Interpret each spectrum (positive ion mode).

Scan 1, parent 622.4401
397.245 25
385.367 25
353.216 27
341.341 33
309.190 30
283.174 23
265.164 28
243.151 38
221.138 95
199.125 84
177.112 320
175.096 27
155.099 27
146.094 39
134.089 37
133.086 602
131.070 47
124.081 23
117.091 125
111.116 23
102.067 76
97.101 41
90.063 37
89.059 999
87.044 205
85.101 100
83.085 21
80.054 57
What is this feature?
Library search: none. Tentative formulas, best first: C32H65NO8P+ 0.18. The spectrum may be mixed. tR 2.0 min. CE 35.

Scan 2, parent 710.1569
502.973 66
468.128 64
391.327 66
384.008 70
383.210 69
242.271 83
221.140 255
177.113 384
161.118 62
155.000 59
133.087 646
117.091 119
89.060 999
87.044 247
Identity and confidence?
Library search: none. No confident formula. The spectrum may be mixed. tR 2.0 min. CE 35.

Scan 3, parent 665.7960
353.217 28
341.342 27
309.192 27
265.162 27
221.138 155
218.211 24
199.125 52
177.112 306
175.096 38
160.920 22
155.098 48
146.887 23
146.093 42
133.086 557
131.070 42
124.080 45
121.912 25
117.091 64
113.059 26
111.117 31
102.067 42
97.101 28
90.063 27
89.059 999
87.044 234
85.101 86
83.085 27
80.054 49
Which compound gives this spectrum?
Reads as multiply charged ion. This ion alone may not settle the call. Confidence 0.90. The spectrum may be mixed. tR 2.0 min. CE 35.

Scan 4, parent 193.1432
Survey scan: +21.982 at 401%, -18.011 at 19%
173.459 47
147.376 41
147.366 35
147.356 53
147.346 30
147.336 25
141.798 23
93.588 22
83.517 21
64.676 21
59.049 999 C3H7O+
57.033 41 C3H5O+
51.014 23
What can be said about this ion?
C9H21O4+; most likely C9H20O4 as [M+H]+. No structure assigned. Confidence 0.98. tR 2.1 min. CE 35.
Chance of each structure for C9H20O4 [M+H]+: 2-[2-(2-hydroxypropoxy)propoxy]propan-1-ol, CC(O)COC(C)COC(C)CO: 13%; 3-[3-(3-hydroxypropoxy)propoxy]propan-1-ol, OCCCOCCCOCCCO: 8%; not listed: 79%

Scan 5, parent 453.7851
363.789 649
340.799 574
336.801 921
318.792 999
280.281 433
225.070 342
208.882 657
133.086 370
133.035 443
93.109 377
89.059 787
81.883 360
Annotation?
Reads as inorganic or metal-containing ion. A better scan would help confirm this. Confidence 0.78. tR 2.1 min. CE 35.

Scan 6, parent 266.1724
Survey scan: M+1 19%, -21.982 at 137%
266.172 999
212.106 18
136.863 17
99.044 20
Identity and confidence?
Composition C13H25NNaO3+; not identified further. This ion alone may not settle the call. tR 2.0 min. CE 35.

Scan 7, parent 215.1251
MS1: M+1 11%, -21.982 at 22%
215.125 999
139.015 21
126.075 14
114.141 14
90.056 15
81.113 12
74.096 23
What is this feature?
Composition C9H20NaO4+; not identified further. This ion alone may not settle the call. tR 2.1 min. CE 35.

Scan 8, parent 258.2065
241.179 457 C14H25O3+ (NH3 lost)
240.195 615 C14H26NO2+ (H2O lost)
197.922 503
195.006 384
147.117 664 C11H15+
126.967 439
95.085 999 C7H11+
93.098 433
81.070 478 C6H9+
67.054 452 C5H7+
60.056 420
57.921 392
Annotation?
Ion formula probably C14H28NO3+. Confidence 0.82. tR 2.0 min. CE 35.

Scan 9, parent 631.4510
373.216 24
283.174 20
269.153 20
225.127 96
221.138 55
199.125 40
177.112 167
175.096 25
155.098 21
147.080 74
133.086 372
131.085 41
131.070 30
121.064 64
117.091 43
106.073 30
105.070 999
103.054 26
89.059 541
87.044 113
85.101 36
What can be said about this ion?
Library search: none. No confident formula. The spectrum may be mixed. tR 1.9 min. CE 35.

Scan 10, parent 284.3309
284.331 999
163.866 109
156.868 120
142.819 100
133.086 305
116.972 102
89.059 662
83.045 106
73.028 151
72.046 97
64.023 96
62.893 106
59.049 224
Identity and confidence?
Composition C19H42N+; not identified further. A better scan would help confirm this. The spectrum may be mixed. tR 2.1 min. CE 35.

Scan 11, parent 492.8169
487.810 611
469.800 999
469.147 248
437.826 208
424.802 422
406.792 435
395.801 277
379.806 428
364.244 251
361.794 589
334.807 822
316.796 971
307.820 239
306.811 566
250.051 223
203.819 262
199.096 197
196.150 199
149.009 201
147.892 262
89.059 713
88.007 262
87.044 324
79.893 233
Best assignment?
Reads as inorganic or metal-containing ion. Confidence 0.80. The spectrum may be mixed. tR 2.1 min. CE 35.

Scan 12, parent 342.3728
342.373 999 C22H48NO+ precursor
186.221 79 C12H28N+
184.206 20 C12H26N+
171.959 17
171.950 18
97.101 20 C7H13+
89.059 26
87.044 79
83.085 33 C6H11+
69.070 31 C5H9+
61.884 16
What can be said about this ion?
Ion formula probably C22H48NO+. A better scan would help confirm this. Confidence 0.86. tR 2.0 min. CE 35.

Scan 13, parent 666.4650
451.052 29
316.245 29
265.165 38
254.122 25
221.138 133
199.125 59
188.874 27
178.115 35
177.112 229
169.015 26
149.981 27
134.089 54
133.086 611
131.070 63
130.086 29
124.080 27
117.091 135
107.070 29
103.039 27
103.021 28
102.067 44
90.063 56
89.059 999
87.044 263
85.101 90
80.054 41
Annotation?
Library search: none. No confident formula. The spectrum may be mixed. tR 2.0 min. CE 35.

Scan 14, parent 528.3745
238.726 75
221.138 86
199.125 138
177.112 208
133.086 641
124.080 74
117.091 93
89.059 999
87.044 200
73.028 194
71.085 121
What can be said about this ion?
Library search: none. No confident formula. The spectrum may be mixed. tR 1.9 min. CE 35.

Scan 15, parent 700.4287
683.537 102
581.215 77
541.807 67
231.135 71
221.139 180 C10H21O5+
177.113 257 C8H17O4+
154.910 73
150.023 55
135.843 64
133.086 436 C6H13O3+
131.071 110 C6H11O3+
117.091 113 C6H13O2+
105.070 75 C8H9+
89.060 999 C4H9O2+
87.044 178 C4H7O2+
What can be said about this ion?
C36H62NO12+; most likely C36H58O12 as [M+NH4]+. No structure assigned. A better scan would help confirm this. Confidence 0.88. The spectrum may be mixed. tR 2.1 min. CE 35.

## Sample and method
Mass spectrometer: Obitrap ID-X Tribrid
Method: HILIC, positive ESI, metabolomics
Run type: blank
Data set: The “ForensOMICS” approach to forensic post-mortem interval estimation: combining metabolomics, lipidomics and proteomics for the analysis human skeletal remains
